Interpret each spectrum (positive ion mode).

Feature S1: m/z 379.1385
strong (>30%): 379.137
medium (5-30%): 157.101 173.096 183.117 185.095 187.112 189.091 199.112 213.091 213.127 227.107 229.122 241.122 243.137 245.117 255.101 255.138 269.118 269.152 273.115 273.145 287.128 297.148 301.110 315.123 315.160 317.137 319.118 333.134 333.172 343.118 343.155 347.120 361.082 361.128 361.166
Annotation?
Composition C19H23O8+; not identified further. Observed at 5.1 min.
Peaks:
  157.101 = C12H13+
  173.096 = C12H13O+
  183.117 = C14H15+ (loss of C5H8O8)
  185.095 = C13H13O+ (loss of C6H10O7)
  187.112 = C13H15O+ (loss of C6H8O7)
  189.091 = C12H13O2+ (loss of C7H10O6)
  199.112 = C14H15O+ (loss of C5H8O7)
  213.091 = C14H13O2+ (loss of C5H10O6)
  213.127 = C15H17O+ (loss of C4H6O7)
  227.107 = C15H15O2+ (loss of C4H8O6)
  229.122 = C15H17O2+ (loss of C4H6O6)
  241.122 = C16H17O2+ (loss of C3H6O6)
  243.137 = C16H19O2+ (loss of C3H4O6)
  245.117 = C15H17O3+ (loss of C4H6O5)
  255.101 = C16H15O3+ (loss of C3H8O5)
  255.138 = C17H19O2+ (loss of C2H4O6)
  287.128 = C17H19O4+ (loss of C2H4O4)
  315.123 = C18H19O5+ (loss of CH2O2 + H2O)
  317.137 = C18H21O5+ (loss of CH2O3)
  319.118 = C17H19O6+ (loss of C2H4O2)
  333.134 = C18H21O6+ (loss of CH2O2)
  343.118 = C19H19O6+ (loss of 2 H2O)
  361.128 = C19H21O7+ (loss of H2O)
  379.137 = precursor

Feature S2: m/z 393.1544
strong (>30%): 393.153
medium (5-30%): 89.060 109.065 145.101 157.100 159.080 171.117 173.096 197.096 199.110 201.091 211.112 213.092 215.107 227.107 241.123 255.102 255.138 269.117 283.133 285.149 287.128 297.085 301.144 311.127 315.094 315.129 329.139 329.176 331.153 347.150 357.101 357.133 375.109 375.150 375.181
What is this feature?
Ion C20H25O8+, likely [M+H]+ of C20H24O8; structure open. Observed at 5.1 min.
Peaks:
  89.060 = C4H9O2+
  109.065 = C7H9O+
  145.101 = C11H13+
  157.100 = C12H13+
  159.080 = C11H11O+
  171.117 = C13H15+
  173.096 = C12H13O+
  197.096 = C14H13O+ (loss of C6H12O7)
  201.091 = C13H13O2+ (loss of C7H12O6)
  211.112 = C15H15O+ (loss of C5H10O7)
  213.092 = C14H13O2+ (loss of C6H12O6)
  215.107 = C14H15O2+ (loss of C6H10O6)
  227.107 = C15H15O2+ (loss of C5H10O6)
  241.123 = C16H17O2+ (loss of C4H8O6)
  255.102 = C16H15O3+ (loss of C4H10O5)
  255.138 = C17H19O2+ (loss of C3H6O6)
  269.117 = C17H17O3+ (loss of C3H8O5)
  283.133 = C18H19O3+ (loss of C2H6O5)
  285.149 = C18H21O3+ (loss of C2H4O5)
  287.128 = C17H19O4+ (loss of C3H6O4)
  301.144 = C18H21O4+ (loss of C2H4O4)
  311.127 = C19H19O4+ (loss of CH6O4)
  329.139 = C19H21O5+ (loss of CH2O2 + H2O)
  347.150 = C19H23O6+ (loss of CH2O2)
  357.133 = C20H21O6+ (loss of 2 H2O)
  393.153 = precursor
Structure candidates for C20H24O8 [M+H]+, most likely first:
  CC1C(=O)OC2CC34C5CC(C(C)(C)C)C36CC(=O)OC6OC4(C(=O)O5)C21O, p=4%
  CC1C(C)C23C(OC(=O)C2O)OC24C(=O)OC1C32C(C)C1OC(=O)C(C)C14C, p=4%
  CC1C(=O)OC2CC34C5CC(C(C)(C)C)C36C(OC(=O)C6O)OC4(C(=O)O5)C21, p=4%
  CC1C(=O)OC2C1C13OC4OC(=O)CC45C(C(C)(C)C)CC(OC1=O)C35C2O, p=4%
  something else, p=84%

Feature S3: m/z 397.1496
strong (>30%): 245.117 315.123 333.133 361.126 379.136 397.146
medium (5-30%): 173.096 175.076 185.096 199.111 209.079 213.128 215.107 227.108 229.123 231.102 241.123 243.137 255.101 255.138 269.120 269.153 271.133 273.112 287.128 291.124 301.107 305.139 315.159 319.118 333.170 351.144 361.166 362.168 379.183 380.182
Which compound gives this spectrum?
Precursor loses CH2O2 to 351.144, CH2O2 + H2O to 333.133. Observed at 5.1 min.

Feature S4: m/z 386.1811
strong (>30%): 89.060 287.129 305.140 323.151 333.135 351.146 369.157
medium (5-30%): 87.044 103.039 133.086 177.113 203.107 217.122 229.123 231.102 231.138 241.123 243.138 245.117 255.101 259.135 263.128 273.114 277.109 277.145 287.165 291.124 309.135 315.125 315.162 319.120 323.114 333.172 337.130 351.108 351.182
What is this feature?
Composition C18H28NO8+; not identified further. This scan alone may not settle the call. Observed at 5.1 min.

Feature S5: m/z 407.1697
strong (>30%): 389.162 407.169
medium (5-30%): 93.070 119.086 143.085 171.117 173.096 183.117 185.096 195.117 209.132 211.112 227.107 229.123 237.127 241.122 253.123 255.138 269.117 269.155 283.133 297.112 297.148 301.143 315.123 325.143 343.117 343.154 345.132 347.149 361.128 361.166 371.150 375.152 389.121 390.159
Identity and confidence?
Ion C21H27O8+, likely [M+H]+ of C21H26O8; structure open. Observed at 5.1 min.
Peaks:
  93.070 = C7H9+
  119.086 = C9H11+
  143.085 = C11H11+
  171.117 = C13H15+
  173.096 = C12H13O+
  183.117 = C14H15+
  185.096 = C13H13O+
  195.117 = C15H15+
  209.132 = C16H17+ (loss of C5H10O8)
  211.112 = C15H15O+ (loss of C6H12O7)
  227.107 = C15H15O2+ (loss of C6H12O6)
  229.123 = C15H17O2+ (loss of C6H10O6)
  237.127 = C17H17O+ (loss of C4H10O7)
  241.122 = C16H17O2+ (loss of C5H10O6)
  253.123 = C17H17O2+ (loss of C4H10O6)
  255.138 = C17H19O2+ (loss of C4H8O6)
  269.117 = C17H17O3+ (loss of C4H10O5)
  269.155 = C18H21O2+ (loss of C3H6O6)
  283.133 = C18H19O3+ (loss of C3H8O5)
  297.112 = C18H17O4+ (loss of C3H10O4)
  297.148 = C19H21O3+ (loss of C2H6O5)
  301.143 = C18H21O4+ (loss of C3H6O4)
  315.123 = C18H19O5+ (loss of C3H8O3)
  325.143 = C20H21O4+ (loss of CH6O4)
  343.117 = C19H19O6+ (loss of C2H8O2)
  343.154 = C20H23O5+ (loss of CH2O2 + H2O)
  347.149 = C19H23O6+ (loss of C2H4O2)
  361.128 = C19H21O7+ (loss of C2H6O)
  371.150 = C21H23O6+ (loss of 2 H2O)
  407.169 = precursor

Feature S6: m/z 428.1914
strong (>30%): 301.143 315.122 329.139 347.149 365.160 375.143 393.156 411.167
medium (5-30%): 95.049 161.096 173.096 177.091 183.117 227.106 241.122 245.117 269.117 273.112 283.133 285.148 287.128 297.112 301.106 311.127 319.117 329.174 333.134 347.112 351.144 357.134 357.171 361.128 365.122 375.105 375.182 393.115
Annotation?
Ion C20H30NO9+, likely [M+NH4]+ of C20H26O9; structure open. Observed at 5.1 min.
Peaks:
  95.049 = C6H7O+
  161.096 = C11H13O+
  173.096 = C12H13O+
  177.091 = C11H13O2+
  183.117 = C14H15+
  227.106 = C15H15O2+
  245.117 = C15H17O3+ (loss of C5H13NO6)
  269.117 = C17H17O3+ (loss of C3H13NO6)
  283.133 = C18H19O3+ (loss of C2H11NO6)
  285.148 = C18H21O3+ (loss of C2H9NO6)
  287.128 = C17H19O4+ (loss of C3H11NO5)
  297.112 = C18H17O4+ (loss of C2H13NO5)
  301.106 = C17H17O5+ (loss of C3H13NO4)
  301.143 = C18H21O4+ (loss of C2H9NO5)
  311.127 = C19H19O4+ (loss of CH11NO5)
  315.122 = C18H19O5+ (loss of C2H11NO4)
  319.117 = C17H19O6+ (loss of C3H11NO3)
  329.139 = C19H21O5+ (loss of CH9NO4)
  333.134 = C18H21O6+ (loss of C2H9NO3)
  347.112 = C18H19O7+ (loss of C2H11NO2)
  347.149 = C19H23O6+ (loss of CH7NO3)
  351.144 = C18H23O7+ (loss of C2H7NO2)
  357.134 = C20H21O6+ (loss of H9NO3)
  361.128 = C19H21O7+ (loss of CH9NO2)
  365.160 = C19H25O7+ (loss of CH5NO2)
  375.143 = C20H23O7+ (loss of 2 H2O + NH3)

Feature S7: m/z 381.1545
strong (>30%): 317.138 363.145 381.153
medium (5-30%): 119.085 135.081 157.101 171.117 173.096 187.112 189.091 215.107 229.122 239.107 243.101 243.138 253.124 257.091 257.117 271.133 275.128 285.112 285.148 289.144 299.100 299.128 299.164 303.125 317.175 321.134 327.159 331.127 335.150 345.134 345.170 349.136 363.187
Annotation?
Ion C19H25O8+, likely [M+H]+ of C19H24O8; structure open. Observed at 5.2 min.
Peaks:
  119.085 = C9H11+
  135.081 = C9H11O+
  157.101 = C12H13+
  171.117 = C13H15+
  173.096 = C12H13O+
  187.112 = C13H15O+ (loss of C6H10O7)
  189.091 = C12H13O2+ (loss of C7H12O6)
  215.107 = C14H15O2+ (loss of C5H10O6)
  229.122 = C15H17O2+ (loss of C4H8O6)
  239.107 = C16H15O2+ (loss of C3H10O6)
  243.101 = C15H15O3+ (loss of C4H10O5)
  243.138 = C16H19O2+ (loss of C3H6O6)
  257.117 = C16H17O3+ (loss of C3H8O5)
  271.133 = C17H19O3+ (loss of C2H6O5)
  275.128 = C16H19O4+ (loss of C3H6O4)
  285.112 = C17H17O4+ (loss of C2H8O4)
  285.148 = C18H21O3+ (loss of CH4O5)
  289.144 = C17H21O4+ (loss of C2H4O4)
  299.128 = C18H19O4+ (loss of CH6O4)
  317.138 = C18H21O5+ (loss of CH2O2 + H2O)
  321.134 = C17H21O6+ (loss of C2H4O2)
  335.150 = C18H23O6+ (loss of CH2O2)
  345.134 = C19H21O6+ (loss of 2 H2O)
  381.153 = precursor

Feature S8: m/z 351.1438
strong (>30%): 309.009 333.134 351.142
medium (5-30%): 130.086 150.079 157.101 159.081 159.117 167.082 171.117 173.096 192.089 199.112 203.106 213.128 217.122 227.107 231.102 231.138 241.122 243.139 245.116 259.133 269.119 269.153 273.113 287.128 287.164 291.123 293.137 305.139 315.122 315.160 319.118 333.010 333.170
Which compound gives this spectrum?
Ion C18H23O7+, likely [M+H]+ of C18H22O7; structure open. Observed at 5.3 min.
Peaks:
  157.101 = C12H13+ (loss of C6H10O7)
  159.081 = C11H11O+ (loss of C7H12O6)
  159.117 = C12H15+ (loss of C6H8O7)
  171.117 = C13H15+ (loss of C5H8O7)
  173.096 = C12H13O+ (loss of C6H10O6)
  199.112 = C14H15O+ (loss of C4H8O6)
  203.106 = C13H15O2+ (loss of C5H8O5)
  213.128 = C15H17O+ (loss of C3H6O6)
  217.122 = C14H17O2+ (loss of C4H6O5)
  227.107 = C15H15O2+ (loss of C3H8O5)
  231.102 = C14H15O3+ (loss of C4H8O4)
  231.138 = C15H19O2+ (loss of C3H4O5)
  241.122 = C16H17O2+ (loss of C2H6O5)
  243.139 = C16H19O2+ (loss of C2H4O5)
  245.116 = C15H17O3+ (loss of C3H6O4)
  259.133 = C16H19O3+ (loss of C2H4O4)
  287.128 = C17H19O4+ (loss of CH2O2 + H2O)
  291.123 = C16H19O5+ (loss of C2H4O2)
  305.139 = C17H21O5+ (loss of CH2O2)
  315.122 = C18H19O5+ (loss of 2 H2O)
  319.118 = C17H19O6+ (loss of CH4O)
  333.134 = C18H21O6+ (loss of H2O)
  351.142 = precursor

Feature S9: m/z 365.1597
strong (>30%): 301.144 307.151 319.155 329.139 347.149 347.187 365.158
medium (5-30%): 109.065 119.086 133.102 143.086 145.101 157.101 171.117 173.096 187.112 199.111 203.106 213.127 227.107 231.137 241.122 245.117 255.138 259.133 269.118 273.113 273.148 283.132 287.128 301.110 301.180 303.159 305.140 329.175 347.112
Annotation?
Ion C19H25O7+, likely [M+H]+ of C19H24O7; structure open. Observed at 5.3 min.
Peaks:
  109.065 = C7H9O+
  119.086 = C9H11+
  133.102 = C10H13+
  143.086 = C11H11+
  145.101 = C11H13+
  157.101 = C12H13+
  171.117 = C13H15+ (loss of C6H10O7)
  173.096 = C12H13O+ (loss of C7H12O6)
  187.112 = C13H15O+ (loss of C6H10O6)
  199.111 = C14H15O+ (loss of C5H10O6)
  203.106 = C13H15O2+ (loss of C6H10O5)
  213.127 = C15H17O+ (loss of C4H8O6)
  227.107 = C15H15O2+ (loss of C4H10O5)
  231.137 = C15H19O2+ (loss of C4H6O5)
  241.122 = C16H17O2+ (loss of C3H8O5)
  245.117 = C15H17O3+ (loss of C4H8O4)
  255.138 = C17H19O2+ (loss of C2H6O5)
  259.133 = C16H19O3+ (loss of C3H6O4)
  269.118 = C17H17O3+ (loss of C2H8O4)
  273.113 = C16H17O4+ (loss of C3H8O3)
  273.148 = C17H21O3+ (loss of C2H4O4)
  283.132 = C18H19O3+ (loss of CH6O4)
  287.128 = C17H19O4+ (loss of C2H6O3)
  301.144 = C18H21O4+ (loss of CH2O2 + H2O)
  303.159 = C18H23O4+ (loss of CH2O3)
  319.155 = C18H23O5+ (loss of CH2O2)
  329.139 = C19H21O5+ (loss of 2 H2O)
  347.149 = C19H23O6+ (loss of H2O)
  365.158 = precursor

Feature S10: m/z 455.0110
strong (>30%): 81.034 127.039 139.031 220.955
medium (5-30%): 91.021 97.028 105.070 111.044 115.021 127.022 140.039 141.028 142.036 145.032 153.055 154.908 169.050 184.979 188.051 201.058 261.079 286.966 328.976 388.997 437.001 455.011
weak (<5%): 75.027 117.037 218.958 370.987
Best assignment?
Precursor loses H2O to 437.001. By mass alone: 169.050 C8H9O4+, 153.055 C8H9O3+, 127.039 C6H7O3+, 111.044 C6H7O2+, 105.070 C8H9+, 97.028 C5H5O2+, 81.034 C5H5O+. Observed at 5.4 min.

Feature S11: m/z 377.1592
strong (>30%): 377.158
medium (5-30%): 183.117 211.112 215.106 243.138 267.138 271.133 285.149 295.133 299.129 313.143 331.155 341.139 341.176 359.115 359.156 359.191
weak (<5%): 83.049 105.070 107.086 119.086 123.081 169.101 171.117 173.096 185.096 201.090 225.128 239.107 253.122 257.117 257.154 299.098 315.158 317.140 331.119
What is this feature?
Composition C20H25O7+; not identified further. Observed at 5.5 min.
Peaks:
  83.049 = C5H7O+
  105.070 = C8H9+
  107.086 = C8H11+
  119.086 = C9H11+
  123.081 = C8H11O+
  169.101 = C13H13+
  171.117 = C13H15+
  173.096 = C12H13O+
  183.117 = C14H15+ (loss of C6H10O7)
  185.096 = C13H13O+ (loss of C7H12O6)
  201.090 = C13H13O2+ (loss of C7H12O5)
  211.112 = C15H15O+ (loss of C5H10O6)
  215.106 = C14H15O2+ (loss of C6H10O5)
  225.128 = C16H17O+ (loss of C4H8O6)
  239.107 = C16H15O2+ (loss of C4H10O5)
  243.138 = C16H19O2+ (loss of C4H6O5)
  253.122 = C17H17O2+ (loss of C3H8O5)
  257.117 = C16H17O3+ (loss of C4H8O4)
  257.154 = C17H21O2+ (loss of C3H4O5)
  267.138 = C18H19O2+ (loss of C2H6O5)
  271.133 = C17H19O3+ (loss of C3H6O4)
  285.149 = C18H21O3+ (loss of C2H4O4)
  295.133 = C19H19O3+ (loss of CH6O4)
  313.143 = C19H21O4+ (loss of CH2O2 + H2O)
  315.158 = C19H23O4+ (loss of CH2O3)
  331.119 = C18H19O6+ (loss of C2H6O)
  331.155 = C19H23O5+ (loss of CH2O2)
  341.139 = C20H21O5+ (loss of 2 H2O)
  377.158 = precursor

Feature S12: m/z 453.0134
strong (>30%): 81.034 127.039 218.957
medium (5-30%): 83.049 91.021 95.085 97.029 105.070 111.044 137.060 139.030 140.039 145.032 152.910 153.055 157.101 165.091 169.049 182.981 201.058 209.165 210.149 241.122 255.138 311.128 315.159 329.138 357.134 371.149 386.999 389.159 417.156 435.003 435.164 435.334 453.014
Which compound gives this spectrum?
Precursor loses H2O to 435.003. By mass alone: 169.049 C8H9O4+, 165.091 C10H13O2+, 157.101 C12H13+, 153.055 C8H9O3+, 137.060 C8H9O2+, 127.039 C6H7O3+, 111.044 C6H7O2+, 105.070 C8H9+, 97.029 C5H5O2+, 95.085 C7H11+, 83.049 C5H7O+, 81.034 C5H5O+. Observed at 5.5 min.

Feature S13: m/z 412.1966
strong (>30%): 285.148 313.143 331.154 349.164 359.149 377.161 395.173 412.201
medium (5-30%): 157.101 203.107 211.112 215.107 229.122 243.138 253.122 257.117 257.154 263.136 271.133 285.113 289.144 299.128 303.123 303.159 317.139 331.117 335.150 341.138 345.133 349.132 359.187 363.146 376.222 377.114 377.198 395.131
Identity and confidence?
By mass alone: 157.101 C12H13+. Observed at 5.5 min.

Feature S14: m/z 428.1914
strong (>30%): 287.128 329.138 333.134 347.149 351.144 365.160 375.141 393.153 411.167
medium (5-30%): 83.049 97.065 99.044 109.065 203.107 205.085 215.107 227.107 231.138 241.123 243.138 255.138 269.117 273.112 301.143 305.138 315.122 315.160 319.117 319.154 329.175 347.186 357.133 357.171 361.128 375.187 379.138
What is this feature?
Ion C20H30NO9+, likely [M+NH4]+ of C20H26O9; structure open. Observed at 5.5 min.
Peaks:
  83.049 = C5H7O+
  97.065 = C6H9O+
  99.044 = C5H7O2+
  109.065 = C7H9O+
  203.107 = C13H15O2+
  205.085 = C12H13O3+
  215.107 = C14H15O2+
  227.107 = C15H15O2+
  231.138 = C15H19O2+ (loss of C5H11NO7)
  243.138 = C16H19O2+ (loss of C4H11NO7)
  255.138 = C17H19O2+ (loss of C3H11NO7)
  269.117 = C17H17O3+ (loss of C3H13NO6)
  287.128 = C17H19O4+ (loss of C3H11NO5)
  301.143 = C18H21O4+ (loss of C2H9NO5)
  305.138 = C17H21O5+ (loss of C3H9NO4)
  315.122 = C18H19O5+ (loss of C2H11NO4)
  315.160 = C19H23O4+ (loss of CH7NO5)
  319.117 = C17H19O6+ (loss of C3H11NO3)
  319.154 = C18H23O5+ (loss of C2H7NO4)
  329.138 = C19H21O5+ (loss of CH9NO4)
  333.134 = C18H21O6+ (loss of C2H9NO3)
  347.149 = C19H23O6+ (loss of CH7NO3)
  351.144 = C18H23O7+ (loss of C2H7NO2)
  357.133 = C20H21O6+ (loss of H9NO3)
  361.128 = C19H21O7+ (loss of CH9NO2)
  365.160 = C19H25O7+ (loss of CH5NO2)
  379.138 = C19H23O8+ (loss of CH7NO)

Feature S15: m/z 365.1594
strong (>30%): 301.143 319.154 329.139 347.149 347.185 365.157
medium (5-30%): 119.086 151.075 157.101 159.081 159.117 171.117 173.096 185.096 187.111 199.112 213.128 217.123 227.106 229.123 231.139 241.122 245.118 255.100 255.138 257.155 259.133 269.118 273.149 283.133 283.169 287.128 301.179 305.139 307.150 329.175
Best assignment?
Ion C19H25O7+, likely [M+H]+ of C19H24O7; structure open. Observed at 5.6 min.
Peaks:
  119.086 = C9H11+
  151.075 = C9H11O2+
  157.101 = C12H13+
  159.081 = C11H11O+
  159.117 = C12H15+
  171.117 = C13H15+ (loss of C6H10O7)
  173.096 = C12H13O+ (loss of C7H12O6)
  185.096 = C13H13O+ (loss of C6H12O6)
  187.111 = C13H15O+ (loss of C6H10O6)
  199.112 = C14H15O+ (loss of C5H10O6)
  213.128 = C15H17O+ (loss of C4H8O6)
  217.123 = C14H17O2+ (loss of C5H8O5)
  227.106 = C15H15O2+ (loss of C4H10O5)
  229.123 = C15H17O2+ (loss of C4H8O5)
  231.139 = C15H19O2+ (loss of C4H6O5)
  241.122 = C16H17O2+ (loss of C3H8O5)
  245.118 = C15H17O3+ (loss of C4H8O4)
  255.138 = C17H19O2+ (loss of C2H6O5)
  257.155 = C17H21O2+ (loss of C2H4O5)
  259.133 = C16H19O3+ (loss of C3H6O4)
  269.118 = C17H17O3+ (loss of C2H8O4)
  273.149 = C17H21O3+ (loss of C2H4O4)
  283.133 = C18H19O3+ (loss of CH6O4)
  287.128 = C17H19O4+ (loss of C2H6O3)
  301.143 = C18H21O4+ (loss of CH2O2 + H2O)
  305.139 = C17H21O5+ (loss of C2H4O2)
  319.154 = C18H23O5+ (loss of CH2O2)
  329.139 = C19H21O5+ (loss of 2 H2O)
  347.149 = C19H23O6+ (loss of H2O)
  365.157 = precursor

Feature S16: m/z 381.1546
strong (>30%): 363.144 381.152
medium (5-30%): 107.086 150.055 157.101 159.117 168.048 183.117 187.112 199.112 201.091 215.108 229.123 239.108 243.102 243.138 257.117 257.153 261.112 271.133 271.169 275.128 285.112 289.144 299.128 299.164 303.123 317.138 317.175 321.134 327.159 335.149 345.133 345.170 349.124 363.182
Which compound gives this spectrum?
Ion C19H25O8+, likely [M+H]+ of C19H24O8; structure open. Observed at 5.6 min.
Peaks:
  107.086 = C8H11+
  157.101 = C12H13+
  159.117 = C12H15+
  183.117 = C14H15+ (loss of C5H10O8)
  187.112 = C13H15O+ (loss of C6H10O7)
  199.112 = C14H15O+ (loss of C5H10O7)
  201.091 = C13H13O2+ (loss of C6H12O6)
  215.108 = C14H15O2+ (loss of C5H10O6)
  229.123 = C15H17O2+ (loss of C4H8O6)
  239.108 = C16H15O2+ (loss of C3H10O6)
  243.102 = C15H15O3+ (loss of C4H10O5)
  243.138 = C16H19O2+ (loss of C3H6O6)
  257.117 = C16H17O3+ (loss of C3H8O5)
  257.153 = C17H21O2+ (loss of C2H4O6)
  261.112 = C15H17O4+ (loss of C4H8O4)
  271.133 = C17H19O3+ (loss of C2H6O5)
  275.128 = C16H19O4+ (loss of C3H6O4)
  285.112 = C17H17O4+ (loss of C2H8O4)
  289.144 = C17H21O4+ (loss of C2H4O4)
  299.128 = C18H19O4+ (loss of CH6O4)
  303.123 = C17H19O5+ (loss of C2H6O3)
  317.138 = C18H21O5+ (loss of CH2O2 + H2O)
  321.134 = C17H21O6+ (loss of C2H4O2)
  335.149 = C18H23O6+ (loss of CH2O2)
  345.133 = C19H21O6+ (loss of 2 H2O)
  363.144 = C19H23O7+ (loss of H2O)
  381.152 = precursor

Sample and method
Source given for the study: environmental samples
MS platform: Q Exactive
Extract: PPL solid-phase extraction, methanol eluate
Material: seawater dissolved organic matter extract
Setting: dark incubation experiment
Title: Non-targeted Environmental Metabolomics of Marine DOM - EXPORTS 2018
